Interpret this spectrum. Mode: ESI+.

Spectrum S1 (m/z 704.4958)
447.347 / 7
291.231 / 12 (C19H31O2+)
247.205 / 14 (C17H27O+)
177.112 / 10
159.102 / 7 (C8H15O3+)
147.080 / 8 (C10H11O+)
133.086 / 33
121.065 / 12 (C8H9O+)
115.075 / 100 (C6H11O2+)
107.086 / 7 (C8H11+)
95.086 / 10 (C7H11+)
89.060 / 62
87.044 / 28 (C4H7O2+)
85.101 / 18 (C6H13+)
81.070 / 10 (C6H9+)
73.029 / 50 (C3H5O2+)
71.086 / 31 (C5H11+)
57.070 / 18 (C4H9+)
Annotation: Likely formula C37H66O11 ([M+NH4]+, ion C37H70NO11+). Retention time: 7.3 min.
Possible structures for C37H66O11 [M+NH4]+ (probability): C=COCCOCCOCCOCCOCCOCCOCCOCCOCCOCCOc1ccc(CCCCCCCCC)cc1 0.12; CCCCCCCCCc1ccc(OCCOCCOCCOCCOCCOCCOCCOCCOCCOC(=O)CCC)cc1 0.04; other 0.84

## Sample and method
Organism or sample type: Homo sapiens
MS platform: Q Exactive
Study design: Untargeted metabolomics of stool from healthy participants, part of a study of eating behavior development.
Extract: ethanol-water (9:1)
Method: C18 RP-UHPLC, Q Exactive, positive mode
Material: stool
Clinical group: healthy
Title: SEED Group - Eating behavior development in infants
